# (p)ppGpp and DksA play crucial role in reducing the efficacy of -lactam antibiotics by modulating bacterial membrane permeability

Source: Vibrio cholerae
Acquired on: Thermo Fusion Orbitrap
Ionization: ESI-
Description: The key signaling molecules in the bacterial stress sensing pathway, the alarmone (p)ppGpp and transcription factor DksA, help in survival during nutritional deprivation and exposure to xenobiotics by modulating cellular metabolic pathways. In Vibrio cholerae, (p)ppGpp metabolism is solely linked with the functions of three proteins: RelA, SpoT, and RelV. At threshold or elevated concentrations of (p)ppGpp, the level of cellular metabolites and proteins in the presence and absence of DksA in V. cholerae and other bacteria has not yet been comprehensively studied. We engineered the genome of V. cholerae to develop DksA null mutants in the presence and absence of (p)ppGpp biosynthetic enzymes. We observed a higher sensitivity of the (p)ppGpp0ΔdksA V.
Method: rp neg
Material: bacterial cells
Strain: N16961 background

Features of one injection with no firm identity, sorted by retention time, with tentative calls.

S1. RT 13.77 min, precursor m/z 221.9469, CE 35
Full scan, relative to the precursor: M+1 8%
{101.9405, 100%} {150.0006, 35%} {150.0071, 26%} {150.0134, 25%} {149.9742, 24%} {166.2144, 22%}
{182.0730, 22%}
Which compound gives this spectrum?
Likely inorganic or metal-containing ion. This scan alone may not settle the call. (p = 0.78)

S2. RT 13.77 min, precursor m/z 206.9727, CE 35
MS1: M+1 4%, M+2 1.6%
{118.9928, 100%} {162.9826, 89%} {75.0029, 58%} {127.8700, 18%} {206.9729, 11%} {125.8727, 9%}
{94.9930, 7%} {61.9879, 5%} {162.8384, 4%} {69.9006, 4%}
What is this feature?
Likely inorganic or metal-containing ion. (p = 0.80)

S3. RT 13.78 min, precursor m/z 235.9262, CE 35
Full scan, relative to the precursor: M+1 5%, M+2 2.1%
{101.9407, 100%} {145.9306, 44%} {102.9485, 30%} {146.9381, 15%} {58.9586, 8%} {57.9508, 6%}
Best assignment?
Likely inorganic or metal-containing ion. (p = 0.80)

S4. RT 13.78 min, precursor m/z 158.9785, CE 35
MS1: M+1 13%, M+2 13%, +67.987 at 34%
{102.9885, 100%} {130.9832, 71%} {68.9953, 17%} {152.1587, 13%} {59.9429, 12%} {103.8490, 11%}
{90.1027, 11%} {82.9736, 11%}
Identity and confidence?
Reads as magnesium adduct ion (MgC3H3O6-). This scan alone may not settle the call. (p = 0.84)

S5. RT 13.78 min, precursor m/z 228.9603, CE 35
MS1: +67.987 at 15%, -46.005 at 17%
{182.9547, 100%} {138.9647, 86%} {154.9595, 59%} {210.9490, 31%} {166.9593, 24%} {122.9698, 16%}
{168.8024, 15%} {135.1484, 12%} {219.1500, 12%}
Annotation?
Likely inorganic or metal-containing ion. (p = 0.80)

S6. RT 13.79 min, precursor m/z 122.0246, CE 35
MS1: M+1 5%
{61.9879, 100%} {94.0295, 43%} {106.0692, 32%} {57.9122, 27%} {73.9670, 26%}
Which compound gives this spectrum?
Likely inorganic or metal-containing ion. (p = 0.65)

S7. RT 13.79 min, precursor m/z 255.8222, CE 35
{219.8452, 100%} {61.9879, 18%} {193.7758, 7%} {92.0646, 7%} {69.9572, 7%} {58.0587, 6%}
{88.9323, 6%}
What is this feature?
Likely inorganic or metal-containing ion. (p = 0.65)

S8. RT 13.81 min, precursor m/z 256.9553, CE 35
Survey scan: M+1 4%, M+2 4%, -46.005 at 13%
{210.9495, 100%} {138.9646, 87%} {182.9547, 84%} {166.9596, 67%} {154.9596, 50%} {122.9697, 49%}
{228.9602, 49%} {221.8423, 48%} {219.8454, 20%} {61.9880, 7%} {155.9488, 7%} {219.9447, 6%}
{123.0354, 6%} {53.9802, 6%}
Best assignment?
Likely inorganic or metal-containing ion. (p = 0.80)
